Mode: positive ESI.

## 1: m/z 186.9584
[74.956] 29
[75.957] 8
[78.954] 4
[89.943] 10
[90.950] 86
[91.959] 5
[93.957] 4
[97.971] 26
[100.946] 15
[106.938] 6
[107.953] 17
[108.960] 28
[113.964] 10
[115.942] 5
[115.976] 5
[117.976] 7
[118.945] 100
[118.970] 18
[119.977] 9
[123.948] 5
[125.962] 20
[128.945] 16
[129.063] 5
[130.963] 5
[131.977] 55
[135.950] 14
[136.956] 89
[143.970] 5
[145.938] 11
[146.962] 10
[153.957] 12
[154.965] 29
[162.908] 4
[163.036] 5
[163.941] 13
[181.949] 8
Likely inorganic or metal-containing ion. RT = 0.2 min

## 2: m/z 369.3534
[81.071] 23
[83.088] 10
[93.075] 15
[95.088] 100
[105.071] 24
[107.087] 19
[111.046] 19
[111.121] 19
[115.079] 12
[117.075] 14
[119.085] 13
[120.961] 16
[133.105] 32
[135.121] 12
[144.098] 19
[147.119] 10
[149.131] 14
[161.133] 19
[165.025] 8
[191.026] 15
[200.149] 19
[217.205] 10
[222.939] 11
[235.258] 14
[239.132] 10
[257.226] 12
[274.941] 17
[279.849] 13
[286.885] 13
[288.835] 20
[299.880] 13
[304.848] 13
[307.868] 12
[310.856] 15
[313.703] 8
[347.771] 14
Ion formula probably C27H45+. This scan alone may not settle the call. Much of the strong signal is not assigned to this ion. RT = 0.2 min

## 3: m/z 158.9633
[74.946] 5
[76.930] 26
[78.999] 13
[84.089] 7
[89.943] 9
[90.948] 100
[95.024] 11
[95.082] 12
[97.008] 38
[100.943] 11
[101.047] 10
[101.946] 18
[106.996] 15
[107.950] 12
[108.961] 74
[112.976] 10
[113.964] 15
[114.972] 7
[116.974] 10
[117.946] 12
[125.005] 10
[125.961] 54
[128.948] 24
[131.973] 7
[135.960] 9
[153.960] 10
Likely inorganic or metal-containing ion. RT = 0.3 min

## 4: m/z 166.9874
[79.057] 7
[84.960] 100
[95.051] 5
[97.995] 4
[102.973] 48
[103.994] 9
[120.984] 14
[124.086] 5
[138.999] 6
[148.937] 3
Likely inorganic or metal-containing ion. RT = 0.4 min

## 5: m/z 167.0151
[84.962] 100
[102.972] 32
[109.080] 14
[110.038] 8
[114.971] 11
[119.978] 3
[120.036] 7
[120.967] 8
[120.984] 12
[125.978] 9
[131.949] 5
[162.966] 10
Likely inorganic or metal-containing ion. RT = 0.4 min

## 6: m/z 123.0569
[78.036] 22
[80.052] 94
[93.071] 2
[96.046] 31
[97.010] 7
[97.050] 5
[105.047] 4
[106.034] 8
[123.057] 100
Mass differences fit HCN to 96.046, HNCO to 80.052, CH3NO to 78.036. RT = 0.6 min

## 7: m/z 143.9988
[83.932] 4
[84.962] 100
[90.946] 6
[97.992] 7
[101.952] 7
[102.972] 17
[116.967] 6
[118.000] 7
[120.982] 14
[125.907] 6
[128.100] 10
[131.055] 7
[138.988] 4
Likely inorganic or metal-containing ion. RT = 0.6 min

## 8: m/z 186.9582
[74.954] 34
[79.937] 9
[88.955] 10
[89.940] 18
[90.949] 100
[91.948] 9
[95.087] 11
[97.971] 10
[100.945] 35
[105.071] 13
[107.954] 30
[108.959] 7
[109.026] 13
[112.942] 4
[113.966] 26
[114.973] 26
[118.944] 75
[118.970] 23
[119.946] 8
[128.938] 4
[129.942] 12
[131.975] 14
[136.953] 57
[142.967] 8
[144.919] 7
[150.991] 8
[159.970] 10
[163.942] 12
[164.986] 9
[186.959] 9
Likely inorganic or metal-containing ion. RT = 0.8 min

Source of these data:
Instrument: maXis
Run type: blank
Project: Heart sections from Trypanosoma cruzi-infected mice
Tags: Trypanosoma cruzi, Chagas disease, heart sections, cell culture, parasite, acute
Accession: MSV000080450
